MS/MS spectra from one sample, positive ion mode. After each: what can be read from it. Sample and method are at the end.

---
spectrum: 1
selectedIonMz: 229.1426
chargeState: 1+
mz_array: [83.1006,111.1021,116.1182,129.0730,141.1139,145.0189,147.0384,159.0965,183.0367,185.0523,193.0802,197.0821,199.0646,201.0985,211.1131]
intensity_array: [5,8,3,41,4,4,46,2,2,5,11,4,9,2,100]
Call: Best ion formula, uncertain: C12H21O4+. A better scan would help confirm this. Some main peaks are unassigned, so the spectrum may be mixed. Eluted at 8.4 min.

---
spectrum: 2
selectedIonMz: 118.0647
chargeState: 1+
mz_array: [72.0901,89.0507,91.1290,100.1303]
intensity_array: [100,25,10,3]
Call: Best ion formula, uncertain: C8H8N+. A better scan would help confirm this. Some main peaks are unassigned, so the spectrum may be mixed. Eluted at 8.8 min.

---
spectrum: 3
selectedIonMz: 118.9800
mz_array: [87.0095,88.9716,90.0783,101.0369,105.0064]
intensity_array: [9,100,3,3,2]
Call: Likely inorganic or metal-containing ion. A better scan would help confirm this. Eluted at 9.8 min.

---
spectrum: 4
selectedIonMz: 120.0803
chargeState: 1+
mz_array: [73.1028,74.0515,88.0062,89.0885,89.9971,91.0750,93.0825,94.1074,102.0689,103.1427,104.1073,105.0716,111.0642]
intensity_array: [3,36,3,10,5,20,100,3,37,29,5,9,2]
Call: Best ion formula, uncertain: C8H10N+. A better scan would help confirm this. Some main peaks are unassigned, so the spectrum may be mixed. Eluted at 8.5 min.

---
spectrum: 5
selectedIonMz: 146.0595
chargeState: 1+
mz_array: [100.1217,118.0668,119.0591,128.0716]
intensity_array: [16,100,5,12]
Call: Best ion formula, uncertain: C9H8NO+. A better scan would help confirm this. Eluted at 9.0 min.

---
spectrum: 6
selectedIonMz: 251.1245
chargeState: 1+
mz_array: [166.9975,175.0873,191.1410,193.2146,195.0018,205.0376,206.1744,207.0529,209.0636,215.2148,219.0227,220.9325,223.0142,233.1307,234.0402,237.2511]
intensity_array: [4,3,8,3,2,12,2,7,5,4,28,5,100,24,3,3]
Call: Best ion formula, uncertain: C12H20NaO4+. Another ion of the same compound would help confirm this. Some main peaks are unassigned, so the spectrum may be mixed. Eluted at 8.7 min.

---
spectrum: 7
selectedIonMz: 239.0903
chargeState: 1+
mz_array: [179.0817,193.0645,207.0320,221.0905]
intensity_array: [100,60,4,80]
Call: Best ion formula, uncertain: C12H15O5+. A better scan would help confirm this. Some main peaks are unassigned, so the spectrum may be mixed. Eluted at 10.2 min.

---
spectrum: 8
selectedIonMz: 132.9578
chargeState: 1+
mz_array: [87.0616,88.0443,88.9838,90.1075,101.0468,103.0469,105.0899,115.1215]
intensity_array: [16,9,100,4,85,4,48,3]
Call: Likely inorganic or metal-containing ion. A better scan would help confirm this. Eluted at 9.9 min.

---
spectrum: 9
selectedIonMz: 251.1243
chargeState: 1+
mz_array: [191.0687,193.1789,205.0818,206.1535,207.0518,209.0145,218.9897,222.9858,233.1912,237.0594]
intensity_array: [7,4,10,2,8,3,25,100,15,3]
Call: Precursor loses C2H6O to 205.0818. Best ion formula, uncertain: C12H20NaO4+. Another ion of the same compound would help confirm this. Some main peaks are unassigned, so the spectrum may be mixed. Eluted at 9.1 min.

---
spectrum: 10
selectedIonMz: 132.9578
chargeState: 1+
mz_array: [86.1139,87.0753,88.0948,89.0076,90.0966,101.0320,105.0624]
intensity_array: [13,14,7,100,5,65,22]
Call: Likely inorganic or metal-containing ion. A better scan would help confirm this. Eluted at 9.5 min.

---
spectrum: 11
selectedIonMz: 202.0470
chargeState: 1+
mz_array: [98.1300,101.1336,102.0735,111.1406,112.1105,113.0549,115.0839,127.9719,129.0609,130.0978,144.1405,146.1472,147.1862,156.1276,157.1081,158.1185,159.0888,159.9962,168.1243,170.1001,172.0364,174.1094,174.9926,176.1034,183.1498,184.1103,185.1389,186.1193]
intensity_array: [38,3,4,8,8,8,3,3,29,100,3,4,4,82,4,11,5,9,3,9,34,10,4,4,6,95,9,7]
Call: Precursor loses CH2O to 172.0364. Best ion formula, uncertain: C9H9NNaO3+. Another ion of the same compound would help confirm this. Some main peaks are unassigned, so the spectrum may be mixed. Eluted at 9.4 min.

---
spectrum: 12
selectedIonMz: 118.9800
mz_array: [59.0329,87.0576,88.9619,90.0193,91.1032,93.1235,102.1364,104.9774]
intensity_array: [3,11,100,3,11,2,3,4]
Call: Likely inorganic or metal-containing ion. A better scan would help confirm this. Eluted at 9.2 min.

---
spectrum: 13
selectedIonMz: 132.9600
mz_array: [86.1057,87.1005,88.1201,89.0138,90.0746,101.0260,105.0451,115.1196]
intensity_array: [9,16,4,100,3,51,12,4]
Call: Likely inorganic or metal-containing ion. A better scan would help confirm this. Eluted at 9.4 min.

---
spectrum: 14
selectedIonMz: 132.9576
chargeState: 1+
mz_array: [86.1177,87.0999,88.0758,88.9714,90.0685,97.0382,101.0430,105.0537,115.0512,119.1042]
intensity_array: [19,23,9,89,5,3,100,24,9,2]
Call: Likely inorganic or metal-containing ion. A better scan would help confirm this. Eluted at 9.1 min.

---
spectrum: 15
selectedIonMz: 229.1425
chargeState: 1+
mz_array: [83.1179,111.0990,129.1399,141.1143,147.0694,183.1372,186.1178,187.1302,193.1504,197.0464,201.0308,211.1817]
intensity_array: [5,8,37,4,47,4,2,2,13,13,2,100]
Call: Ion formula C12H21O4+; adduct and structure open. A better scan would help confirm this. Some main peaks are unassigned, so the spectrum may be mixed. Eluted at 9.1 min.

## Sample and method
Sample origin: Homo sapiens
Instrument: LTQ Orbitrap Velos (Thermo Scientific)
Material: maternal plasma
Study: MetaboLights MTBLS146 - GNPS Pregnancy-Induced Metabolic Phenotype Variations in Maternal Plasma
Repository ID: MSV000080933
